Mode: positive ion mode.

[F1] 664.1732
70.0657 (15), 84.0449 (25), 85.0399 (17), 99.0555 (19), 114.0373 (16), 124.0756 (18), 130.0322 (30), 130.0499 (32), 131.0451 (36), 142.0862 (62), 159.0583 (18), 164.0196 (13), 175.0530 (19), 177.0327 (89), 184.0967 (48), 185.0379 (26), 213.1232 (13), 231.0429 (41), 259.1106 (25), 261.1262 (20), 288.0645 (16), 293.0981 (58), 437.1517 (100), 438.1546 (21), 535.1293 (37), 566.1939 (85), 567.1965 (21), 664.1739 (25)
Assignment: Mass differences fit C5H7NO3 to 535.1293. Small ions: 130.0499 C5H8NO3+, 99.0555 C4H7N2O+, 85.0399 C3H5N2O+, 84.0449 C4H6NO+, 70.0657 C4H8N+. tR 73 s.

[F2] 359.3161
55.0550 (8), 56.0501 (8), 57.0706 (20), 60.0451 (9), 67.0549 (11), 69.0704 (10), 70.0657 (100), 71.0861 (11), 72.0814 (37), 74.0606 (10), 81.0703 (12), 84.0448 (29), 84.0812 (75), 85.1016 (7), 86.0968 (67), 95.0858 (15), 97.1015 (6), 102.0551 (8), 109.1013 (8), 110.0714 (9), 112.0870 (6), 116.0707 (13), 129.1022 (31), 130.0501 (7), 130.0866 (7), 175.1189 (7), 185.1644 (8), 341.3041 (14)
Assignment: Small ions: 130.0866 C6H12NO2+, 130.0501 C5H8NO3+, 116.0707 C5H10NO2+, 112.0870 C5H10N3+, 110.0714 C5H8N3+, 109.1013 C8H13+, 102.0551 C4H8NO2+, 97.1015 C7H13+, 95.0858 C7H11+, 86.0968 C5H12N+, 85.1016 C6H13+, 84.0812 C5H10N+, 84.0448 C4H6NO+, 81.0703 C6H9+, 74.0606 C3H8NO+, 72.0814 C4H10N+, 71.0861 C5H11+, 70.0657 C4H8N+, 69.0704 C5H9+, 67.0549 C5H7+, 60.0451 C2H6NO+, 57.0706 C4H9+, 56.0501 C3H6N+, 55.0550 C4H7+. tR 70 s.

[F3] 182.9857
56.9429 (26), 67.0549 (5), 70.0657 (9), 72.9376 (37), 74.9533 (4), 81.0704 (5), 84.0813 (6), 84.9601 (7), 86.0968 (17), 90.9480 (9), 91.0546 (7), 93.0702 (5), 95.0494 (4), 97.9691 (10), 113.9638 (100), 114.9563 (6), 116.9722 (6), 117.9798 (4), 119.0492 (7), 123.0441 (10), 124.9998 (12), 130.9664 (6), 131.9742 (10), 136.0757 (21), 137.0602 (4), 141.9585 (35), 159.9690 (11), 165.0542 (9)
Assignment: Likely inorganic or metal-containing ion. tR 69 s.

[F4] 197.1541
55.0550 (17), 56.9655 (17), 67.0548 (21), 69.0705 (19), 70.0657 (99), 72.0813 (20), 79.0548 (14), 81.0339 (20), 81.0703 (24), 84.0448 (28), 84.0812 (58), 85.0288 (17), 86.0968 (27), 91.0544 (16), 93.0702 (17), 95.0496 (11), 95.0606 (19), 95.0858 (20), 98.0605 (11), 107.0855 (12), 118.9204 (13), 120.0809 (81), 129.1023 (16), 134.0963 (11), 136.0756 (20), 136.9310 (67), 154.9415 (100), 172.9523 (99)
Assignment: Small ions: 107.0855 C8H11+, 95.0858 C7H11+, 95.0496 C6H7O+, 93.0702 C7H9+, 85.0288 C4H5O2+, 81.0703 C6H9+, 81.0339 C5H5O+, 79.0548 C6H7+, 69.0705 C5H9+, 67.0548 C5H7+, 55.0550 C4H7+. tR 63 s.

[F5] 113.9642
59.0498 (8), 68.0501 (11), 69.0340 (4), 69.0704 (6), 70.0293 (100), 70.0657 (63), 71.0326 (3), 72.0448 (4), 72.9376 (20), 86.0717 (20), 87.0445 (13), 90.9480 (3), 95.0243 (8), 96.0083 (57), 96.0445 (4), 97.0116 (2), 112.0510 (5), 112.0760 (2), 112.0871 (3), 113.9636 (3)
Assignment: No confident match or formula. tR 64 s.

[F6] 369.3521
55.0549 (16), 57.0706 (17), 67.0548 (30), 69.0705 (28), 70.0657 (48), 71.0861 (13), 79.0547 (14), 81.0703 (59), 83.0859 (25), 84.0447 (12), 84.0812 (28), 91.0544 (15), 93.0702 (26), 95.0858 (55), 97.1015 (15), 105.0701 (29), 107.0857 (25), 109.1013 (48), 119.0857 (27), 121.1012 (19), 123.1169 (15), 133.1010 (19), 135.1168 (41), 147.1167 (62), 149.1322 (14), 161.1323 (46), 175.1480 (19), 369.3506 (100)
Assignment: Small ions: 161.1323 C12H17+, 149.1322 C11H17+, 147.1167 C11H15+, 135.1168 C10H15+, 133.1010 C10H13+, 123.1169 C9H15+, 121.1012 C9H13+, 119.0857 C9H11+, 109.1013 C8H13+, 107.0857 C8H11+, 105.0701 C8H9+, 97.1015 C7H13+, 95.0858 C7H11+, 93.0702 C7H9+, 91.0544 C7H7+, 84.0812 C5H10N+, 84.0447 C4H6NO+, 83.0859 C6H11+, 81.0703 C6H9+, 79.0547 C6H7+, 71.0861 C5H11+, 70.0657 C4H8N+, 69.0705 C5H9+, 67.0548 C5H7+, 57.0706 C4H9+, 55.0549 C4H7+. tR 68 s.

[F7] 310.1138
55.0549 (7, C4H7+), 56.0502 (9, C3H6N+), 60.0450 (14, C2H6NO+), 67.0548 (8, C5H7+), 69.0705 (7, C5H9+), 70.0657 (100, C4H8N+), 72.0813 (31, C4H10N+), 74.0605 (9, C3H8NO+), 81.0703 (7, C6H9+), 84.0448 (34, C4H6NO+), 84.0812 (70, C5H10N+), 86.0968 (33, C5H12N+), 91.0545 (5, C7H7+), 95.0859 (7, C7H11+), 98.0602 (7, C5H8NO+), 102.0552 (11, C4H8NO2+), 110.0715 (14), 116.0707 (7, C5H10NO2+), 120.0808 (21, C8H10N+), 121.0286 (9, C7H5O2+), 129.1022 (28), 130.0501 (6, C5H8NO3+), 130.0866 (7, C6H12NO2+), 136.0757 (15, C8H10NO+), 147.1129 (6), 166.0857 (6, C9H12NO2+), 175.1190 (8), 274.0916 (14, C11H16NO7+ (2 H2O lost))
Assignment: [M+H]+ of C11H19NO9; best candidate, uncertain: N-acetylneuraminate, CC(=O)NC1C(O)CC(O)(C(=O)O)OC1C(O)C(O)CO. tR 67 s.
Candidates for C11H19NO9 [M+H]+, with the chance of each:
  0.66 N-acetylneuraminate, CC(=O)NC1C(O)CC(O)(C(=O)O)OC1C(O)C(O)CO
  0.09 Aceneuramic acid, CC(=O)NC(C(O)CC(=O)C(=O)O)C(O)C(O)C(O)CO
  0.25 none of these

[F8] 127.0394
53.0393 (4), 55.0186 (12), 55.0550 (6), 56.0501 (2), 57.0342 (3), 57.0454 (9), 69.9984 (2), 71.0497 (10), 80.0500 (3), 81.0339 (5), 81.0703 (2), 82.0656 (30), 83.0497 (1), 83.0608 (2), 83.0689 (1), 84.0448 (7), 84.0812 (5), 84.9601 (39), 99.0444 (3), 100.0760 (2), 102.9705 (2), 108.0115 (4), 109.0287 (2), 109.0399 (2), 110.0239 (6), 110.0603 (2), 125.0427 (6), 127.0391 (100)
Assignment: Mass differences fit CH2O2 to 81.0339, C2H2O3 to 53.0393. Small ions: 99.0444 C5H7O2+, 81.0339 C5H5O+, 71.0497 C4H7O+, 57.0454 C2H5N2+, 57.0342 C3H5O+, 55.0550 C4H7+, 55.0186 C3H3O+, 53.0393 C4H5+. tR 68 s.

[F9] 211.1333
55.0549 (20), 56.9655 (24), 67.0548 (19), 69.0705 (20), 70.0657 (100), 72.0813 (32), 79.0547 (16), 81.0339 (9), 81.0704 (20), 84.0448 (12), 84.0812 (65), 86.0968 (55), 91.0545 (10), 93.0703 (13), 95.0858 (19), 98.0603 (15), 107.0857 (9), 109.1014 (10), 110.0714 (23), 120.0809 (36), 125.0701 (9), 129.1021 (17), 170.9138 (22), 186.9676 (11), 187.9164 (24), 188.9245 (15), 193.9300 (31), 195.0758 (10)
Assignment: Small ions: 109.1014 C8H13+, 107.0857 C8H11+, 95.0858 C7H11+, 93.0703 C7H9+, 91.0545 C7H7+, 86.0968 C5H12N+, 81.0704 C6H9+, 81.0339 C5H5O+, 79.0547 C6H7+, 72.0813 C4H10N+, 69.0705 C5H9+, 67.0548 C5H7+, 55.0549 C4H7+. tR 64 s.

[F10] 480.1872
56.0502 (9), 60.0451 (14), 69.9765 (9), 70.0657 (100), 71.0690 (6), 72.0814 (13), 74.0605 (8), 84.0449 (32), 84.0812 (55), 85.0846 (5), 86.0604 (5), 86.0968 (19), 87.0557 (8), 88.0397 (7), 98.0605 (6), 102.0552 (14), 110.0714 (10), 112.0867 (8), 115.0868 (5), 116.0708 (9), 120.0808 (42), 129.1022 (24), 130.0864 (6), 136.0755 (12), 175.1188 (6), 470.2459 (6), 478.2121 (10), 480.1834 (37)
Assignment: Small ions: 120.0808 C8H10N+, 116.0708 C5H10NO2+, 112.0867 C5H10N3+, 110.0714 C5H8N3+, 102.0552 C4H8NO2+, 98.0605 C5H8NO+, 88.0397 C3H6NO2+, 87.0557 C3H7N2O+, 86.0968 C5H12N+, 84.0812 C5H10N+, 84.0449 C4H6NO+, 74.0605 C3H8NO+, 72.0814 C4H10N+, 70.0657 C4H8N+, 60.0451 C2H6NO+, 56.0502 C3H6N+. tR 73 s.

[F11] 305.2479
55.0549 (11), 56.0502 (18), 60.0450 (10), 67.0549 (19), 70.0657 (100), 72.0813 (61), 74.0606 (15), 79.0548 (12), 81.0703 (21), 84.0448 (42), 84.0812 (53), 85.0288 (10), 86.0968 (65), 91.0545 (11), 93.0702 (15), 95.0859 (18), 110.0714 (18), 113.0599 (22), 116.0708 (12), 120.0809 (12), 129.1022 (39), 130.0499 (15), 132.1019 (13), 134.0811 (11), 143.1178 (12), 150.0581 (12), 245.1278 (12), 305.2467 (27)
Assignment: Small ions: 95.0859 C7H11+, 93.0702 C7H9+, 91.0545 C7H7+, 86.0968 C5H12N+, 85.0288 C4H5O2+, 84.0812 C5H10N+, 84.0448 C4H6NO+, 81.0703 C6H9+, 79.0548 C6H7+, 74.0606 C3H8NO+, 72.0813 C4H10N+, 70.0657 C4H8N+, 67.0549 C5H7+, 60.0450 C2H6NO+, 56.0502 C3H6N+, 55.0549 C4H7+. tR 66 s.

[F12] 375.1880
56.0502 (11, C3H6N+), 60.0450 (12, C2H6NO+), 70.0294 (7, C3H4NO+), 70.0657 (100, C4H8N+), 71.0690 (6), 72.0813 (52, C4H10N+), 74.0605 (9, C3H8NO+), 83.0609 (7, C4H7N2+), 84.0448 (50, C4H6NO+), 84.0812 (75, C5H10N+), 86.0968 (78, C5H12N+), 87.0556 (12, C3H7N2O+), 88.0396 (11, C3H6NO2+), 101.0713 (7, C4H9N2O+), 102.0552 (27, C4H8NO2+), 110.0715 (13, C5H8N3+), 116.0708 (9, C5H10NO2+), 120.0809 (13, C8H10N+), 129.1022 (40, C6H13N2O+), 130.0501 (7, C5H8NO3+), 130.0864 (9, C6H12NO2+), 132.1019 (10, C6H14NO2+), 136.0758 (7, C8H10NO+), 147.1127 (11, C6H15N2O2+), 181.0600 (7), 216.0973 (7, C8H14N3O4+), 244.0911 (12), 373.2469 (7)
Assignment: Likely formula C15H26N4O7 ([M+H]+, ion C15H27N4O7+). tR 73 s.
Candidates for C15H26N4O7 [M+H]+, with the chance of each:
  0.07 Gln-Asp-Ile, CCC(C)C(NC(=O)C(CC(=O)O)NC(=O)C(N)CCC(N)=O)C(=O)O
  0.03 Asn-Glu-Ile, CCC(C)C(NC(=O)C(CCC(=O)O)NC(=O)C(N)CC(N)=O)C(=O)O
  0.90 none of these

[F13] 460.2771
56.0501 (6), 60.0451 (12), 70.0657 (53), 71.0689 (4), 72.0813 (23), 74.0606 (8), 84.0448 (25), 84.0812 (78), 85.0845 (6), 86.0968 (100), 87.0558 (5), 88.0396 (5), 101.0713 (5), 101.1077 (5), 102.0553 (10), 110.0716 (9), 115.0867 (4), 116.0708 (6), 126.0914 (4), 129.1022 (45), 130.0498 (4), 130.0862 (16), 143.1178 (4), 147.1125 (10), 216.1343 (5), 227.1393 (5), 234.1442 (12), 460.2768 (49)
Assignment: Small ions: 147.1125 C6H15N2O2+, 116.0708 C5H10NO2+, 102.0553 C4H8NO2+, 88.0396 C3H6NO2+, 87.0558 C3H7N2O+, 86.0968 C5H12N+, 84.0812 C5H10N+, 84.0448 C4H6NO+, 74.0606 C3H8NO+, 72.0813 C4H10N+, 70.0657 C4H8N+, 60.0451 C2H6NO+, 56.0501 C3H6N+. Ranked ion formulas (unconfirmed): C20H38N5O7+ (score 0.29, explains 97%). tR 66 s.

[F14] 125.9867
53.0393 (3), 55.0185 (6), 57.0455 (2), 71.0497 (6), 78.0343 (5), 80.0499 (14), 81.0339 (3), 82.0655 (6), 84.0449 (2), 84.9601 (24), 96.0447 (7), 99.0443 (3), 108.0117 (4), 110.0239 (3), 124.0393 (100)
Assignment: Unknown. tR 64 s.

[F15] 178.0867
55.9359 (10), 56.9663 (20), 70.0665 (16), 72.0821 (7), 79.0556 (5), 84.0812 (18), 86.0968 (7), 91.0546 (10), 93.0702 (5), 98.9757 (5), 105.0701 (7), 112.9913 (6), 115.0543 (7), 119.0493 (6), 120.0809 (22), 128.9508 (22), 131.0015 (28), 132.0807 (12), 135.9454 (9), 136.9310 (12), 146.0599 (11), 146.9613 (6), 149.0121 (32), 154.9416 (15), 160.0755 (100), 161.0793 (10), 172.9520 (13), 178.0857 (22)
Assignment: Likely 5-Hydroxytryptophol, OCCc1c[nH]c2ccc(O)cc12 (C10H11NO2, [M+H]+). tR 65 s.

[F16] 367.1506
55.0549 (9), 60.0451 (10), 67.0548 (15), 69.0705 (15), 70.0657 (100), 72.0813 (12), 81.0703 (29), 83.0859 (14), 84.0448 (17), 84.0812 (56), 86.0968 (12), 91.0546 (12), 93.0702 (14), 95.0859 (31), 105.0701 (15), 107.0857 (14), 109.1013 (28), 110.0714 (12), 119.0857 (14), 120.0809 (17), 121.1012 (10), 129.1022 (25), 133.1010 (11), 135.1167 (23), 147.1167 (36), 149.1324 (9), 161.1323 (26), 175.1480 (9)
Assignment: Small ions: 161.1323 C12H17+, 149.1324 C11H17+, 147.1167 C11H15+, 135.1167 C10H15+, 133.1010 C10H13+, 121.1012 C9H13+, 120.0809 C8H10N+, 119.0857 C9H11+, 110.0714 C5H8N3+, 109.1013 C8H13+, 107.0857 C8H11+, 105.0701 C8H9+, 95.0859 C7H11+, 93.0702 C7H9+, 91.0546 C7H7+, 86.0968 C5H12N+, 84.0812 C5H10N+, 84.0448 C4H6NO+, 83.0859 C6H11+, 81.0703 C6H9+, 72.0813 C4H10N+, 70.0657 C4H8N+, 69.0705 C5H9+, 67.0548 C5H7+, 60.0451 C2H6NO+, 55.0549 C4H7+. Ranked ion formulas (unconfirmed): C17H23N2O7+ (score 0.27, explains 96%). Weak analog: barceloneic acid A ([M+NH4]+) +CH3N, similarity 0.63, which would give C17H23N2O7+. tR 66 s.

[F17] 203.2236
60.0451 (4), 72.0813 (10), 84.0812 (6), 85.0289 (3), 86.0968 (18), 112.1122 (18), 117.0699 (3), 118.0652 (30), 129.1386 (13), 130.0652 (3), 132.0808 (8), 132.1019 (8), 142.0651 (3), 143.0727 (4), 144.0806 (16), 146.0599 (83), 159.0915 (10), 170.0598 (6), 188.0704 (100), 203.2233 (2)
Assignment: Ion formula C10H27N4+; adduct and structure open. Much of the strong signal is not assigned to this ion. tR 64 s.

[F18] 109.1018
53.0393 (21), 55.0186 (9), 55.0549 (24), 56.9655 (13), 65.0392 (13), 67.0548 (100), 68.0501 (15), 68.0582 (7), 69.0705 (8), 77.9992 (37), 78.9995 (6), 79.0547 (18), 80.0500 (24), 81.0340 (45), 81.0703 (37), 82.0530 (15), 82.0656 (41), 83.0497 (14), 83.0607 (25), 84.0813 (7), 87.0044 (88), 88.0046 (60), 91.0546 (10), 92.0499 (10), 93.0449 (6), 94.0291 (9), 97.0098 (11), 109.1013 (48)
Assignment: Ion formula C8H13+; adduct and structure open. A better scan would help confirm this. Much of the strong signal is not assigned to this ion. tR 71 s.

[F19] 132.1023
69.0704 (5, C5H9+ (CH5NO2 lost)), 72.0812 (3), 84.0448 (12, C4H6NO+ (C2H8O lost)), 84.0812 (5, C5H10N+ (CH4O2 lost)), 85.0480 (3), 86.0968 (100, C5H12N+ (CH2O2 lost)), 87.1001 (7), 90.0553 (15, C3H8NO2+ (C3H6 lost)), 132.1019 (3, precursor)
Assignment: Tentatively Leucine, CC(C)CC(N)C(=O)O or a related isomer (C6H13NO2, [M+H]+). Class: Carboxylic acids and derivatives. tR 75 s.
Candidates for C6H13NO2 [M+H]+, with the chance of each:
  0.65 Leucine, CC(C)CC(N)C(=O)O
  0.05 Isoleucine, CCC(C)C(N)C(=O)O
  0.30 none of these

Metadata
Organism: Mus musculus
Acquired on: Q Exactive Plus
Preparation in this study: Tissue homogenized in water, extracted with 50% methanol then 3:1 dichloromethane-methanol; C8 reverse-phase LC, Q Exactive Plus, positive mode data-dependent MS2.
Material: large intestine tissue
Treatment: vehicle
Time: 10 days of treatment
Intestine segment position: A
Health: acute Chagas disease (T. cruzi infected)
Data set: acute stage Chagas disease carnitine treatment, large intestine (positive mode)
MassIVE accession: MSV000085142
